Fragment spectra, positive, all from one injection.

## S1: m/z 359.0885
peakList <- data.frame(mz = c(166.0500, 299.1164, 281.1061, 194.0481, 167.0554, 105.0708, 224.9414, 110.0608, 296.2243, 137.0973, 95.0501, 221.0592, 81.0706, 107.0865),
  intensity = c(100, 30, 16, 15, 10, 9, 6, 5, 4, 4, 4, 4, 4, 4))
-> Tentative composition C17H15N2O7+. (p = 0.58). It comes off at 226 s.
Structure candidates for C17H14N2O7 [M+H]+, most likely first: COC(=O)c1ccc2oc(=O)n(Cc3cc([N+](=O)[O-])ccc3OC)c2c1 0.33; COc1ccc([N+](=O)[O-])cc1CN1C(=O)COc2cc(C(=O)O)ccc21 0.04; none of these 0.63
Peak formulas, by exact mass: 105.0708 = C8H9+; 110.0608 = C6H8NO+; 166.0500 = C8H8NO3+

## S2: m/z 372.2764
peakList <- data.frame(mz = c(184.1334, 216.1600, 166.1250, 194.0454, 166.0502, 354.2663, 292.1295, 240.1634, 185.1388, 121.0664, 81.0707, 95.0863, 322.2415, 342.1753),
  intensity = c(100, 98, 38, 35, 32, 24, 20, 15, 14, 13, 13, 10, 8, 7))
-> Tentative composition C20H38NO5+. This scan alone may not settle the call. (p = 0.67). It comes off at 227 s.
Peak formulas, by exact mass: 81.0707 = C6H9+; 95.0863 = C7H11+; 166.0502 = C8H8NO3+; 184.1334 = C10H18NO2+; 216.1600 = C11H22NO3+

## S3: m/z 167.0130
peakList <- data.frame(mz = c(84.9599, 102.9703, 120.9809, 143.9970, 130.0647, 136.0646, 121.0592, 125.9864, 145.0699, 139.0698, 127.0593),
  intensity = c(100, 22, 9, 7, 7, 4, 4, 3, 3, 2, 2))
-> Reads as inorganic or metal-containing ion. (p = 0.80). It comes off at 227 s.

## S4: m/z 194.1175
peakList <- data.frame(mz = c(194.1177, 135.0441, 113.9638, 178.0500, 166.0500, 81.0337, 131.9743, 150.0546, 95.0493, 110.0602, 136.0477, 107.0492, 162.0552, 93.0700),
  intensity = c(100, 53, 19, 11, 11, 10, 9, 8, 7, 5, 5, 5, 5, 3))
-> C11H16NO2+; most likely C11H15NO2 as [M+H]+. No structure assigned. (p = 0.72). It comes off at 228 s.
Peak formulas, by exact mass: 81.0337 = C5H5O+; 93.0700 = C7H9+; 95.0493 = C6H7O+; 107.0492 = C7H7O+; 110.0602 = C6H8NO+; 135.0441 = C8H7O2+; 150.0546 = C8H8NO2+; 194.1177 = C11H16NO2+ precursor

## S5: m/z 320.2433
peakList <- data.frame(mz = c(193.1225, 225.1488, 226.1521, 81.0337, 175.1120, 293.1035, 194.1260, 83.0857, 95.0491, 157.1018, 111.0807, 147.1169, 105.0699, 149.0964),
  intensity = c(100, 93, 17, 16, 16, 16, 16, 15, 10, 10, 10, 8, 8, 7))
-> Tentative composition C16H34NO5+. The call may need more than this one scan. (p = 0.70). It comes off at 229 s.
Peak formulas, by exact mass: 81.0337 = C5H5O+; 83.0857 = C6H11+; 95.0491 = C6H7O+; 105.0699 = C8H9+; 111.0807 = C7H11O+; 147.1169 = C11H15+; 149.0964 = C10H13O+; 157.1018 = C12H13+; 175.1120 = C12H15O+; 225.1488 = C13H21O3+

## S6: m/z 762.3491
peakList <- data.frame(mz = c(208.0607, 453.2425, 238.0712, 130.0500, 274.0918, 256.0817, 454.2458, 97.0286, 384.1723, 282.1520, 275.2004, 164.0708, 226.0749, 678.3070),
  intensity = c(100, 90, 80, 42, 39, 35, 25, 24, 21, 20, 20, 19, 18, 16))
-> Fragments with one fitting formula: 130.0500 C5H8NO3+, 97.0286 C5H5O2+. It comes off at 229 s.

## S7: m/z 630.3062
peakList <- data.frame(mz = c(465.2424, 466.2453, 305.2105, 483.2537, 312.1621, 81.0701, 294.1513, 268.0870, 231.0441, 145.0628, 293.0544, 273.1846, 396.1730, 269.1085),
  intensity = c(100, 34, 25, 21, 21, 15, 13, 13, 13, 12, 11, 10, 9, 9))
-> Fragments with one fitting formula: 81.0701 C6H9+. It comes off at 229 s.

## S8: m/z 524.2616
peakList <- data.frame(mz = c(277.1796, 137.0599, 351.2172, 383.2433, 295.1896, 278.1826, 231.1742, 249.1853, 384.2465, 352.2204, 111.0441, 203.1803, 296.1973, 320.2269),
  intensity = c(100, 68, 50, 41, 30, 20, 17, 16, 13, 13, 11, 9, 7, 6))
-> Neutral losses: C2H8NO4P to 383.2433. Fragments with one fitting formula: 111.0441 C6H7O2+. Formula candidates: C26H42N3O4S2+, score 0.11. It comes off at 229 s.

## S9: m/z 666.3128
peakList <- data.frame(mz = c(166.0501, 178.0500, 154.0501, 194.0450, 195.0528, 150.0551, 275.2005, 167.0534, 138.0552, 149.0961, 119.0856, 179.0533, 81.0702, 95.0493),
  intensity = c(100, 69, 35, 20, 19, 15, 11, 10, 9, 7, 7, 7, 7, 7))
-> Formula candidates: C33H48NO13+, score 0.52. Top candidate: [M+NH4]+ of C33H44O13. Under C33H48NO13+: fragment formulas: 275.2005 C18H27O2+, 194.0450 C9H8NO4+, 178.0500 C9H8NO3+, 166.0501 C8H8NO3+, 154.0501 C7H8NO3+, 150.0551 C8H8NO2+, 149.0961 C10H13O+, 119.0856 C9H11+, 95.0493 C6H7O+, 81.0702 C6H9+. It comes off at 229 s.

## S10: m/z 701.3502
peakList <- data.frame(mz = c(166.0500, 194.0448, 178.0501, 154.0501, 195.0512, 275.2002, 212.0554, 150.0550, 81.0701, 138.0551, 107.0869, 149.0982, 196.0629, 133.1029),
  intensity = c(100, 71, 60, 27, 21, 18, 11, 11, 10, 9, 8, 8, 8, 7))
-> Fragments with one fitting formula: 154.0501 C7H8NO3+, 138.0551 C7H8NO2+, 81.0701 C6H9+. It comes off at 230 s.

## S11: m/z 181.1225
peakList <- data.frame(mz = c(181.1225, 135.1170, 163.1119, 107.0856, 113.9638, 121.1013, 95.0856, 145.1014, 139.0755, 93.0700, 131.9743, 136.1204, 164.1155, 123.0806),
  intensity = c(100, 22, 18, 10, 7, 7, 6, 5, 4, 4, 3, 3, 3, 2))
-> Likely Dihydroactinidiolide, CC1(C)CCCC2(C)OC(=O)C=C12 (C11H16O2, [M+H]+). Likely class: Benzofurans. (p = 0.82). It comes off at 230 s.
Structure candidates for C11H16O2 [M+H]+, most likely first: Dihydroactinidiolide, CC1(C)CCCC2(C)OC(=O)C=C12 0.82; none of these 0.18
Peak formulas, by exact mass: 93.0700 = C7H9+; 95.0856 = C7H11+; 107.0856 = C8H11+; 123.0806 = C8H11O+; 135.1170 = C10H15+; 139.0755 = C8H11O2+; 145.1014 = C11H13+; 163.1119 = C11H15O+; 181.1225 = C11H17O2+ precursor

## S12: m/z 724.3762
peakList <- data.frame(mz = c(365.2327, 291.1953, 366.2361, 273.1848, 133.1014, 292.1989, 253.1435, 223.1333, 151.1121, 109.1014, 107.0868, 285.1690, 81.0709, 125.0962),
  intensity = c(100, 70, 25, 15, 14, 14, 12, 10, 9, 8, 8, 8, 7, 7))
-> C33H58NO16+; most likely C33H54O16 as [M+NH4]+. No structure assigned. Another ion of the same compound would help confirm this. (p = 0.73). It comes off at 231 s.
Peak formulas, by exact mass: 81.0709 = C6H9+; 109.1014 = C8H13+; 125.0962 = C8H13O+; 133.1014 = C10H13+; 151.1121 = C10H15O+; 223.1333 = C13H19O3+; 253.1435 = C14H21O4+; 273.1848 = C18H25O2+; 285.1690 = C15H25O5+; 291.1953 = C18H27O3+; 365.2327 = C21H33O5+

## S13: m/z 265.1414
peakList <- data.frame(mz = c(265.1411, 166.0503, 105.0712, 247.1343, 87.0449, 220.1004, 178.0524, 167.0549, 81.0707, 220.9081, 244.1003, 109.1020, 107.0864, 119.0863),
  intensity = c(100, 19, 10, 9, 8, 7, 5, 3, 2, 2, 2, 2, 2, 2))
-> Tentative composition C13H22NaO4+. This scan alone may not settle the call. It comes off at 231 s.

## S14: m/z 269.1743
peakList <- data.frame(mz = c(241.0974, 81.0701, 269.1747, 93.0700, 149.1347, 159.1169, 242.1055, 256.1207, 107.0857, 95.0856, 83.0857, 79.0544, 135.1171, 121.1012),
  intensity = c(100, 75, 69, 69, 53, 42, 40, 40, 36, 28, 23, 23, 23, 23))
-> Ion formula C15H25O4+; adduct and structure open. (p = 1.00). It comes off at 232 s.
Peak formulas, by exact mass: 79.0544 = C6H7+; 81.0701 = C6H9+; 83.0857 = C6H11+; 93.0700 = C7H9+; 95.0856 = C7H11+; 107.0857 = C8H11+; 135.1171 = C10H15+; 159.1169 = C12H15+; 269.1747 = C15H25O4+ precursor

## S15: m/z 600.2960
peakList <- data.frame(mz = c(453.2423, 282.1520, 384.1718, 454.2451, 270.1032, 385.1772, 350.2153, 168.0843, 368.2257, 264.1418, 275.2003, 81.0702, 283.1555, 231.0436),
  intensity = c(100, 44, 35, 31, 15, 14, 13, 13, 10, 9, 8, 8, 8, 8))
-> Tentative composition C28H46N3O9S+. Another ion of the same compound would help confirm this. (p = 0.68). It comes off at 232 s.
Peak formulas, by exact mass: 81.0702 = C6H9+; 168.0843 = C9H14NS+; 264.1418 = C15H22NOS+; 270.1032 = C18H12N3+; 275.2003 = C18H27O2+; 282.1520 = C15H24NO2S+; 350.2153 = C20H32NO2S+; 368.2257 = C20H34NO3S+; 384.1718 = C18H28N2O5S+•; 453.2423 = C23H37N2O5S+

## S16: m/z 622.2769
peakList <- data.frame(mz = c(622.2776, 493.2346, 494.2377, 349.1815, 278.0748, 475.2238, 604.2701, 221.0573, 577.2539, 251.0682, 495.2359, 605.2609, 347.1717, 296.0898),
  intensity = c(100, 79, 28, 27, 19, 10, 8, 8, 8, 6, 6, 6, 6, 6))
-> Neutral losses: CH3NO to 577.2539, C5H7NO3 to 493.2346. Formula candidates: C33H40N3O9+, score 0.19. It comes off at 232 s.

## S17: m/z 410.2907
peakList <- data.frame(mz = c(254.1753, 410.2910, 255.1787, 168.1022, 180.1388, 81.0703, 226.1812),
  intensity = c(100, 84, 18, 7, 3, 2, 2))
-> Tentative composition C23H40NO5+. This scan alone may not settle the call. (p = 0.79). It comes off at 233 s.
Peak formulas, by exact mass: 168.1022 = C9H14NO2+; 254.1753 = C14H24NO3+; 410.2910 = C23H40NO5+ precursor

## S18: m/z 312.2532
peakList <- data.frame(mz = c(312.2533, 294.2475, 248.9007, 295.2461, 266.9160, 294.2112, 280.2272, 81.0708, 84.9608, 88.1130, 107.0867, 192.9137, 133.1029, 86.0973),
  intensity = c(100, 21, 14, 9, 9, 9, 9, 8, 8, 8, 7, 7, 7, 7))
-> Tentative composition C18H34NO3+. It comes off at 233 s.

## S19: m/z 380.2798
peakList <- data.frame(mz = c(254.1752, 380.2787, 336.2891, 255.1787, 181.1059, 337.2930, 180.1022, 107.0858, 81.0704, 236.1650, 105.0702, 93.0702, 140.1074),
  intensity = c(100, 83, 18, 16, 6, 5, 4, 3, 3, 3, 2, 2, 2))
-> Tentative composition C22H38NO4+. (p = 0.63). It comes off at 234 s.
Peak formulas, by exact mass: 180.1022 = C10H14NO2+; 254.1752 = C14H24NO3+; 336.2891 = C21H38NO2+; 380.2787 = C22H38NO4+ precursor

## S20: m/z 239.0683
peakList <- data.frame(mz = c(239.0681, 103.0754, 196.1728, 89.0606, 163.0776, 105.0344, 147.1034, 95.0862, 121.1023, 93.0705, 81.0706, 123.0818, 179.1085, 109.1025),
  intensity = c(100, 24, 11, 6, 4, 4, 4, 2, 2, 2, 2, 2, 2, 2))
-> Ion formula C13H12NaO3+; adduct and structure open. Another ion of the same compound would help confirm this. It comes off at 234 s.

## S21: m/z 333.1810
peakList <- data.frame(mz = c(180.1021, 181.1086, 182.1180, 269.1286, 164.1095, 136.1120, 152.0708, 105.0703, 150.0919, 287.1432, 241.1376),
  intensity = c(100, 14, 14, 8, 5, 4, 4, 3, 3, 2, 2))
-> Formula candidates: C18H25N2O4+, score 0.60. Under C18H25N2O4+: main product ions: 269.1286 C16H17N2O2+, 182.1180 C10H16NO2+, 180.1021 C10H14NO2+. It comes off at 234 s.

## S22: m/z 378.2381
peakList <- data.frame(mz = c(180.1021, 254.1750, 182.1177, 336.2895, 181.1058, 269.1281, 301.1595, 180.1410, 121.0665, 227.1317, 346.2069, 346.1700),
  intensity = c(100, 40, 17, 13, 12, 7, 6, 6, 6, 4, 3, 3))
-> Formula candidates: C20H32N3O4+, score 0.09. It comes off at 235 s.

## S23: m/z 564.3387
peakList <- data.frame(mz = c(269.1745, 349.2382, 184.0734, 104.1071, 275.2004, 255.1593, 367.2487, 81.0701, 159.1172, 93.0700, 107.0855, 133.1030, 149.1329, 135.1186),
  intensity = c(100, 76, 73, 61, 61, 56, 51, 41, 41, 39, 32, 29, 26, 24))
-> Fragments with one fitting formula: 159.1172 C12H15+, 149.1329 C11H17+, 107.0855 C8H11+, 104.1071 C5H14NO+, 93.0700 C7H9+, 81.0701 C6H9+. Possible markers: 104.1071 (choline). It comes off at 235 s.

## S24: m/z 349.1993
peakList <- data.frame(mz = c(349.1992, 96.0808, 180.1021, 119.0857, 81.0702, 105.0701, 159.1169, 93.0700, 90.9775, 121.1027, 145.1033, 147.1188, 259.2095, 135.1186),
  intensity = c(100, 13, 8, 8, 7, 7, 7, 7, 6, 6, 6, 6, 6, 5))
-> Tentative composition C20H29O5+. This scan alone may not settle the call. It comes off at 235 s.

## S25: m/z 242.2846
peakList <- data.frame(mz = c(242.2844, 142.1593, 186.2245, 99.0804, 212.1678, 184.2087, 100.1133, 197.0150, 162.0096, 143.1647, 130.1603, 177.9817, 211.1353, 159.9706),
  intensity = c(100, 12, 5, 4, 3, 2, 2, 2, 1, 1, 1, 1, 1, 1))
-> Ion formula C16H36N+; adduct and structure open. It comes off at 237 s.

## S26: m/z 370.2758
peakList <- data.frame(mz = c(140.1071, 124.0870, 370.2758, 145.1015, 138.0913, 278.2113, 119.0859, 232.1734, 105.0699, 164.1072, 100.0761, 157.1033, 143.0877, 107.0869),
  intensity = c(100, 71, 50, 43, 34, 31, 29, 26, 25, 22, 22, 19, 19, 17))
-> Fragments with one fitting formula: 164.1072 C10H14NO+, 145.1015 C11H13+, 140.1071 C8H14NO+, 124.0870 C6H10N3+, 119.0859 C9H11+, 105.0699 C8H9+, 100.0761 C5H10NO+. It comes off at 237 s.

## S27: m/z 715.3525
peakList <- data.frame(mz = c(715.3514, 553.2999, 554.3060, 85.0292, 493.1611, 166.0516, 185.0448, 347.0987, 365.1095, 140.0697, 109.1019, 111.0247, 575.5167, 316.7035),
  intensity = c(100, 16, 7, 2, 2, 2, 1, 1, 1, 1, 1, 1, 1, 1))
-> C33H56NaO15+; most likely C33H56O15 as [M+Na]+. No structure assigned. Another ion of the same compound would help confirm this. (p = 0.77). It comes off at 239 s.
Peak formulas, by exact mass: 85.0292 = C4H5O2+; 109.1019 = C8H13+; 185.0448 = C8H9O5+; 347.0987 = C14H19O10+; 365.1095 = C14H21O11+; 553.2999 = C27H46NaO10+; 715.3514 = C33H56NaO15+ precursor

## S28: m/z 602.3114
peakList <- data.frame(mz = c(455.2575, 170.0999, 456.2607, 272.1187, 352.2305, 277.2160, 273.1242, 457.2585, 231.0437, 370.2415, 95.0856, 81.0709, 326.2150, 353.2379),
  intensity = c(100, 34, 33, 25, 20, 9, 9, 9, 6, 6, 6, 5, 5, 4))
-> Tentative composition C28H48N3O9S+. Another ion of the same compound would help confirm this. (p = 0.69). It comes off at 240 s.
Peak formulas, by exact mass: 81.0709 = C6H9+; 95.0856 = C7H11+; 170.0999 = C9H16NS+; 272.1187 = C18H14N3+; 277.2160 = C18H29O2+; 326.2150 = C18H32NO2S+; 352.2305 = C20H34NO2S+; 370.2415 = C20H36NO3S+; 455.2575 = C23H39N2O5S+

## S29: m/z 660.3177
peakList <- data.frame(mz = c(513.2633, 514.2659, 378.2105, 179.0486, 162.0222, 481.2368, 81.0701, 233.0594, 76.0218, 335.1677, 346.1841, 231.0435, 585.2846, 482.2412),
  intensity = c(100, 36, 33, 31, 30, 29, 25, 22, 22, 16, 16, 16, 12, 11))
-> Neutral losses: C2H5NO2 to 585.2846. Fragments with one fitting formula: 81.0701 C6H9+. It comes off at 241 s.

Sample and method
Organism or sample type: Zea mays
Mass spectrometer: Q-Exactive
Preparation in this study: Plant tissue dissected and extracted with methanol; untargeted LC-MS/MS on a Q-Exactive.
Study design: Corn tissue was incubated with Bacillus subtilis and compared with untreated control corn. Plant tissues were dissected and extracted with methanol for untargeted LC-MS/MS profiling, with samples arranged in multi-well plates.
Material: corn plant tissue
Extract: methanol
Treatment: untreated control
Title: Corn-Bacillus Interaction V
Tags: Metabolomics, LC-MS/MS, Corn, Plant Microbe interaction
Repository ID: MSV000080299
